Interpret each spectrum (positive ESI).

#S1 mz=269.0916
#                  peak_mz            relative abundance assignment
1                  47.0229            76
2                  82.9821            85
3                  107.0849           68
4                  110.0700           71
5                  112.9876           51
6                  115.0401           45                 C5H7O3+ loss of C10H6N2
7                  116.0722           65
8                  122.0672           46
9                  126.0726           75
10                 131.0038           75
11                 138.1283           53
12                 141.0522           53
13                 144.1047           68
14                 149.0065           59
15                 155.0677           95
16                 167.9750           85
17                 173.0312           58
18                 181.0716           59
19                 182.0869           65
20                 183.0538           59                 C11H7N2O+ loss of C4H6O2
21                 184.0659           152
22                 185.0711           63
23                 186.0974           50
24                 196.1131           50
25                 197.0691           122
26                 198.0666           51
27                 211.0515           96                 C12H7N2O2+ loss of C3H6O
28                 211.1563           88
29                 212.0575           999
30                 213.0648           108                C12H9N2O2+ loss of C3H4O
31                 214.0606           58
32                 215.0272           56
33                 223.0587           71
34                 227.0818           217                C13H11N2O2+ loss of C2H2O
35                 240.1421           52
36                 250.0976           68
Interpretation: Ion C15H13N2O3+, likely [M+H]+ of C15H12N2O3; structure open. A better scan would help confirm this. RT 2.9 min.

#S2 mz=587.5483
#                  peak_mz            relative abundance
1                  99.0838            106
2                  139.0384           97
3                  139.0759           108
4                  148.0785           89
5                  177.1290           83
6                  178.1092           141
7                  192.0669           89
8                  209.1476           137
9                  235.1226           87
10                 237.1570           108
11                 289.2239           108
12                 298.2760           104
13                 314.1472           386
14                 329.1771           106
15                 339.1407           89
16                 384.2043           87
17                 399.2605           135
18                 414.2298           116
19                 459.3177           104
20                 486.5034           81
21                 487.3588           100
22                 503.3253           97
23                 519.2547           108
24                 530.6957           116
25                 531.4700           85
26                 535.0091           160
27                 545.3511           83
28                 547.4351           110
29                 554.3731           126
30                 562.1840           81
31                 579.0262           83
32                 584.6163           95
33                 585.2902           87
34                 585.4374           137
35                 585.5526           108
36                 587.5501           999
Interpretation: Best ion formula, uncertain: C36H72N2NaO2+. This ion alone may not settle the call. Much of the strong signal is not assigned to this ion. RT 10.8 min.

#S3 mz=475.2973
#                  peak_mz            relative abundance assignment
1                  105.0722           47
2                  123.1147           68
3                  131.0875           58
4                  171.1274           84
5                  175.0105           63
6                  187.1155           69
7                  189.1140           72
8                  204.2604           50
9                  218.9184           41
10                 237.0956           76
11                 251.0461           999                C12H12O4P+
12                 252.0457           186
13                 252.0817           64
14                 253.9251           48
15                 254.8509           44
16                 265.2527           55                 C18H33O+
17                 269.0606           47
18                 274.1483           60
19                 283.2609           51
20                 304.1339           76
21                 307.1097           822                C16H20O4P+ loss of C12H24
22                 308.1111           186
23                 309.1239           64                 C16H22O4P+ loss of C12H22
24                 320.9980           109
25                 325.0674           41
26                 358.0862           72
27                 358.9821           65
28                 363.1722           545                C20H28O4P+ loss of C8H16
29                 364.1711           110
30                 365.1816           47
31                 387.2375           51
32                 387.3705           55
33                 419.2290           69
34                 420.2379           55
35                 421.2421           44
36                 473.3043           58
Interpretation: Ion C28H44O4P+, likely [M+H]+ of C28H43O4P; structure open. A better scan would help confirm this. RT 8.1 min.
Ranked candidates for C28H43O4P [M+H]+: CC(C)(C)CC(C)(C)c1ccc(OP(=O)(O)Oc2ccc(C(C)(C)CC(C)(C)C)cc2)cc1 (0.15) | bis(4-tert-butylphenyl) 2-ethylhexyl phosphate, CCCCC(CC)COP(=O)(Oc1ccc(C(C)(C)C)cc1)Oc1ccc(C(C)(C)C)cc1 (0.15) | 2-hexyldecyl diphenyl phosphate, CCCCCCCCC(CCCCCC)COP(=O)(Oc1ccccc1)Oc1ccccc1 (0.03) | none of these (0.67)

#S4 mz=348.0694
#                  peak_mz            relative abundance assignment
1                  84.0812            110                C5H10N+
2                  97.0276            60                 C5H5O2+
3                  119.0371           188
4                  130.0517           70
5                  131.0215           66
6                  136.0623           999
7                  137.0629           67
8                  138.0572           77
9                  147.0173           60
10                 152.0573           212
11                 153.0424           53                 C3H10N2O3P+ loss of C7H5N3O4
12                 173.0859           53
13                 188.0712           73
14                 198.8785           78
Interpretation: [M+H]+ of C10H14N5O7P; best candidate, uncertain: adenosine 5'-monophosphate, Nc1ncnc2c1ncn2C1OC(COP(=O)(O)O)C(O)C1O. Class: Purine nucleotides. RT 0.4 min.
Ranked candidates for C10H14N5O7P [M+H]+: adenosine 5'-monophosphate, Nc1ncnc2c1ncn2C1OC(COP(=O)(O)O)C(O)C1O (0.50) | 3'-AMP, Nc1ncnc2c1ncn2C1OC(CO)C(OP(=O)(O)O)C1O (0.11) | 2'-Adenylic acid, Nc1ncnc2c1ncn2C1OC(CO)C(O)C1OP(=O)(O)O (0.11) | none of these (0.28)

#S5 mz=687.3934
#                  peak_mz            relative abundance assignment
1                  80.9752            62
2                  129.0651           57
3                  129.1239           67
4                  133.0658           58                 C9H9O+
5                  148.0687           71
6                  151.0100           86
7                  185.1492           49
8                  186.1595           51
9                  210.9364           61
10                 240.2341           51
11                 259.2041           61
12                 299.1759           60
13                 308.7584           58
14                 315.1023           313                C21H15O3+
15                 316.1018           84
16                 316.1336           56
17                 318.1160           61
18                 333.1141           93
19                 353.1416           60
20                 371.2026           62
21                 375.1249           54
22                 379.3604           50                 C25H47O2+
23                 388.1611           53
24                 395.2762           347
25                 396.2791           90
26                 396.3420           53
27                 431.2185           55
28                 443.8127           77
29                 486.2311           66
30                 489.2120           62
31                 503.2507           311
32                 517.2637           59
33                 541.3325           170                C27H50NaO9+ loss of C6H10O4
34                 541.4049           62                 C29H58NaO7+ loss of C4H2O6
35                 542.3407           91
36                 687.3903           999                C33H60NaO13+ precursor
Interpretation: Best ion formula, uncertain: C33H60NaO13+. RT 7.2 min.

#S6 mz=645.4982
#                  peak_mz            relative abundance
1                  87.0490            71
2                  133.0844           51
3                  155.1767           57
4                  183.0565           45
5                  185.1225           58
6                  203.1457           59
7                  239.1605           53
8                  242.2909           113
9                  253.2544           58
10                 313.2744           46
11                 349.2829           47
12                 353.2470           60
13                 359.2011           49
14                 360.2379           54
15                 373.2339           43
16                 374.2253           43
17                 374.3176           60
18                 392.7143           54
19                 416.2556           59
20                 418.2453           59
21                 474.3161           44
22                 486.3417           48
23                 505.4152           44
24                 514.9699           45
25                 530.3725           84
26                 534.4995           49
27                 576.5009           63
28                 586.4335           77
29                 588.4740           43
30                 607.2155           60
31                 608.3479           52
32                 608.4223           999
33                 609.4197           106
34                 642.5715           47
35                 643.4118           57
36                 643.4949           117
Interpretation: Best ion formula, uncertain: C35H70N2O6P+. A better scan would help confirm this. Much of the strong signal is not assigned to this ion. RT 11.7 min.

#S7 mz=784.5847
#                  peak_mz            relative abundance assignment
1                  86.0988            98
2                  132.9900           56
3                  146.9826           116
4                  184.0740           999                C5H15NO4P+
5                  185.0731           124
6                  233.0600           50                 C16H9O2+
7                  251.1637           49                 C15H23O3+
8                  294.2414           59                 C18H32NO2+
9                  313.2805           170
10                 314.2804           53
11                 314.3579           60
12                 362.1824           75
13                 378.3578           66
14                 404.3160           60                 C25H42NO3+
15                 407.2857           68
16                 427.2808           55
17                 455.2802           47
18                 455.3113           48                 C22H48O7P+
19                 458.3945           47
20                 497.2865           51
21                 516.0333           46
22                 524.3665           53
23                 525.2181           54
24                 577.5118           57
25                 584.5773           51                 C40H74NO+
26                 600.5698           55                 C40H74NO2+ loss of C4H9O6P
27                 629.1620           60
28                 653.4705           62                 C41H66O4P+ loss of C3H17NO4
29                 683.6241           63
30                 684.5756           62
31                 722.5389           77
32                 724.5276           53                 C41H75NO7P+ loss of C3H8O
33                 726.5559           69
34                 751.4182           69
35                 781.5646           63
36                 782.5912           49
Interpretation: Ion C44H83NO8P+, likely [M+H]+ of C44H82NO8P; structure open. Class: Glycerophospholipids. RT 8.3 min.

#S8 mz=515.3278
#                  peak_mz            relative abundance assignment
1                  145.1779           56
2                  147.1142           73
3                  150.0612           44
4                  172.8715           65
5                  178.0322           47
6                  179.0548           62
7                  197.0360           69                 C9H10O3P+
8                  197.0704           49
9                  204.1836           54
10                 213.0783           46
11                 215.0490           141
12                 218.2424           62
13                 232.1296           45
14                 250.0689           68
15                 253.0969           85                 C13H18O3P+
16                 256.2616           76
17                 261.1665           48
18                 271.7377           44
19                 284.1615           52
20                 285.7319           59
21                 286.1285           43
22                 291.0782           465                C15H16O4P+
23                 292.0829           124
24                 329.1263           46
25                 347.1392           620                C19H24O4P+ loss of C12H24
26                 348.1437           113
27                 370.3584           58
28                 403.0066           52
29                 403.2018           999                C23H32O4P+ loss of C8H16
30                 404.2106           280
31                 405.2055           114
32                 405.2645           57
33                 459.2604           265
34                 460.2726           52
35                 512.4369           66
36                 515.3314           108                C31H48O4P+ precursor
Interpretation: Ion C31H48O4P+, likely [M+H]+ of C31H47O4P; structure open. RT 9.5 min.
Ranked candidates for C31H47O4P [M+H]+: CC(=O)CP(=O)(Oc1ccc(C(C)(C)C)cc1C(C)(C)C)Oc1ccc(C(C)(C)C)cc1C(C)(C)C (in silico) (0.06) | CC(C)(C)c1cc2c(c(C(C)(C)C)c1)OP(=O)(O)Oc1c(cc(C(C)(C)C)cc1C(C)(C)C)CCC2 (0.06) | none of these (0.88)

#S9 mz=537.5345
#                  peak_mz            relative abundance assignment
1                  50.0654            87
2                  81.0666            95
3                  162.0840           93
4                  168.0034           89
5                  187.1484           77                 C14H19+
6                  223.2191           86
7                  232.1361           64
8                  238.1133           73
9                  252.2715           64
10                 253.2639           67                 C16H33N2+
11                 255.0259           71
12                 256.2618           153                C16H34NO+
13                 274.1882           60
14                 281.2905           133
15                 282.2778           999                C18H36NO+
16                 283.2820           136
17                 287.7993           69
18                 295.1501           66
19                 299.3040           299                C18H39N2O+
20                 300.3076           90
21                 300.3570           71
22                 311.3076           86                 C19H39N2O+
23                 345.0199           69
24                 363.7780           80
25                 369.3613           69
26                 371.0481           64
27                 379.7833           61
28                 444.8150           89
29                 449.8265           73
30                 484.2791           76
31                 489.8068           66
32                 495.4631           66
33                 511.4483           67
34                 521.4091           66
35                 521.5544           90
36                 535.4696           66
Interpretation: Best ion formula, uncertain: C34H69N2O2+. RT 11.2 min.
Ranked candidates for C34H68N2O2 [M+H]+: N-[2-(hexadecanoylamino)ethyl]hexadecanamide, CCCCCCCCCCCCCCCC(=O)NCCNC(=O)CCCCCCCCCCCCCCC (0.38) | none of these (0.62)

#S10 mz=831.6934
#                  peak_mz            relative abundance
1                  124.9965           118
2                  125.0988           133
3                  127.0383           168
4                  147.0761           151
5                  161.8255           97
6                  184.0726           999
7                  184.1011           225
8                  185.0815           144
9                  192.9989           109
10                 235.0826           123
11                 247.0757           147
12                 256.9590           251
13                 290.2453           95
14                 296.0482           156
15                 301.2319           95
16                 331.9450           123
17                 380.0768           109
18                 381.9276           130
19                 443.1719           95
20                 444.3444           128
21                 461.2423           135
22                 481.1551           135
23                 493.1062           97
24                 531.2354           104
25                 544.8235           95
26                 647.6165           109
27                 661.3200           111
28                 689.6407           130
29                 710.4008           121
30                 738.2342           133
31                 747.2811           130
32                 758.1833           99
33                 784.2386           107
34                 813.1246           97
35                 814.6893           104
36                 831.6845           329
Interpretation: Best ion formula, uncertain: C47H96N2O7P+. A better scan would help confirm this. RT 7.1 min.

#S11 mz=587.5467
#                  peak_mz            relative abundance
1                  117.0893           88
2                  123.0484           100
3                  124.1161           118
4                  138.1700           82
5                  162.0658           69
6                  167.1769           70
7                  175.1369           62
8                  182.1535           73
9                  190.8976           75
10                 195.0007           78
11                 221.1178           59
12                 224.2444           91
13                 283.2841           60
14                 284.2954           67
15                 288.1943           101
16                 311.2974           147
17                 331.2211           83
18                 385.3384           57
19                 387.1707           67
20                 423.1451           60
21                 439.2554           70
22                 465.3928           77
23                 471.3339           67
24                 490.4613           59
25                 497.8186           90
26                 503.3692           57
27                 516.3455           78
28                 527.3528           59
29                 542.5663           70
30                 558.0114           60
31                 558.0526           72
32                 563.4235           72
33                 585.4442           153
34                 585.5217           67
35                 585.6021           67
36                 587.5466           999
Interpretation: Best ion formula, uncertain: C36H72N2NaO2+. This ion alone may not settle the call. RT 10.9 min.

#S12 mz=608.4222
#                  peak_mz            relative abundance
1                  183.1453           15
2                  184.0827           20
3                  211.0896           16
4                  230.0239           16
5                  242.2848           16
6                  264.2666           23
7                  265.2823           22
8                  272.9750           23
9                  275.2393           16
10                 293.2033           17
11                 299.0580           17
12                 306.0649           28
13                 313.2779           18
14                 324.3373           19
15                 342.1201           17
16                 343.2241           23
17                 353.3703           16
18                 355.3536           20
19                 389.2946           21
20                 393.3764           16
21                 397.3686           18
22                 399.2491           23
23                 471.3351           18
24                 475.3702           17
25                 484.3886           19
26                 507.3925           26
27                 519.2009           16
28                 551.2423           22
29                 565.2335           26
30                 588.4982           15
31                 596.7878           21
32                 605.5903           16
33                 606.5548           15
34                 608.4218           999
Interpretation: Best ion formula, uncertain: C38H55N3NaO2+. This ion alone may not settle the call. RT 11.7 min.

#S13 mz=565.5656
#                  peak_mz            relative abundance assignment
1                  77.0825            67
2                  95.0867            81                 C7H11+
3                  96.0912            84
4                  109.1030           90
5                  128.1140           72
6                  137.1346           87
7                  150.1393           90
8                  193.9226           67
9                  194.1940           68
10                 209.1935           77
11                 229.7854           84
12                 263.2373           80                 C18H31O+
13                 264.2738           76
14                 267.1731           71
15                 281.2974           371                C18H37N2+
16                 282.2791           759                C18H36NO+
17                 283.2826           239
18                 288.2003           93
19                 299.3021           226
20                 300.3203           146
21                 309.3276           236                C20H41N2+
22                 310.3105           999                C20H40NO+
23                 311.3106           299
24                 312.3225           119
25                 313.2422           75
26                 327.3359           266                C20H43N2O+
27                 328.3119           77
28                 328.3426           102
29                 330.0395           80
30                 356.2755           80
31                 394.3897           68
32                 425.3968           275
33                 426.4004           138
34                 450.2307           69
35                 475.4085           68
36                 563.3771           87
Interpretation: Best ion formula, uncertain: C36H73N2O2+. RT 10.1 min.
Ranked candidates for C36H72N2O2 [M+H]+: N-[2-(hexadecanoylamino)ethyl]octadecanamide, CCCCCCCCCCCCCCCCCC(=O)NCCNC(=O)CCCCCCCCCCCCCCC (0.29) | N-[4-(hexadecanoylamino)butyl]hexadecanamide, CCCCCCCCCCCCCCCC(=O)NCCCCNC(=O)CCCCCCCCCCCCCCC (0.11) | none of these (0.60)

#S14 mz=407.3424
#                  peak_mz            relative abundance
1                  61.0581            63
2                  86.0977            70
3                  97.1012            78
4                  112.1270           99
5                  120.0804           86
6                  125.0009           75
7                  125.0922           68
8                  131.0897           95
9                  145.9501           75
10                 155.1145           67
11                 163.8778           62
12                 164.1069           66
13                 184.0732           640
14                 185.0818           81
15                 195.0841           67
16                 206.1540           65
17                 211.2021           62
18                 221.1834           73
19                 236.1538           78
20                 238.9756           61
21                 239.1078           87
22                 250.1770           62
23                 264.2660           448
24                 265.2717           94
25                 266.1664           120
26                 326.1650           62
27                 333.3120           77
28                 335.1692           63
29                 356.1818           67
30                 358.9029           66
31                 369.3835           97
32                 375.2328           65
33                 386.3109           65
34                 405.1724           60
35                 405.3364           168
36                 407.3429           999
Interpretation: By mass alone: 97.1012 C7H13+, 86.0977 C5H12N+. Formula: undetermined. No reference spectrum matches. RT 8.9 min.

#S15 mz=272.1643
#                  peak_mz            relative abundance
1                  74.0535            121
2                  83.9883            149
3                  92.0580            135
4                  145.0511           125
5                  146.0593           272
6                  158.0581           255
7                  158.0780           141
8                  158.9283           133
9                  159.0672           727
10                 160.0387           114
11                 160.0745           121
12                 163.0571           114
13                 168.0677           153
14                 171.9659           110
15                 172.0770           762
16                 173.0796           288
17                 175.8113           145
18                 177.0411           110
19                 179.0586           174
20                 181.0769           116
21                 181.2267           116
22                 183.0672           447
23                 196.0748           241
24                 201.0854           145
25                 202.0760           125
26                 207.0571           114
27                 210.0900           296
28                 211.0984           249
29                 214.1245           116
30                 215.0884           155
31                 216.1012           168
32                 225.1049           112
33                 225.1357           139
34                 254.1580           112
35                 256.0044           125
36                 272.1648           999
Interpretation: Ion C17H22NO2+, likely [M+H]+ of C17H21NO2; structure open. RT 4.8 min.

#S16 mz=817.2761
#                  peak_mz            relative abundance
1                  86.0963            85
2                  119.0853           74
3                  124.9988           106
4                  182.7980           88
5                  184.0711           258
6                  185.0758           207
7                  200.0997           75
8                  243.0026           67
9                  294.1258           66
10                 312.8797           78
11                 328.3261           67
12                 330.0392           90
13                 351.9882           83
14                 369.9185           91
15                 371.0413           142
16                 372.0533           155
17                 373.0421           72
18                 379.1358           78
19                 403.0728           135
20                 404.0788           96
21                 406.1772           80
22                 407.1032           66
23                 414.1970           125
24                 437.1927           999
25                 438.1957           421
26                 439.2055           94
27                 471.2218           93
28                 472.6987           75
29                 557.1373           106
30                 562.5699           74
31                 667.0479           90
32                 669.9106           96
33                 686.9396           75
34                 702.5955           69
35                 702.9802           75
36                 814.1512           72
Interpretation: By mass alone: 119.0853 C9H11+, 86.0963 C5H12N+. Formula: undetermined. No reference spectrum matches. RT 6.1 min.

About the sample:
Organism listed for the study: Homo sapiens
Mass spectrometer: maXis
Preparation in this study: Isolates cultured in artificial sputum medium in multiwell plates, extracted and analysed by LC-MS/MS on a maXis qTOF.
Sample: medium: artificial sputum medium; material: culture
Study: CF Strains ASM Media
Accession: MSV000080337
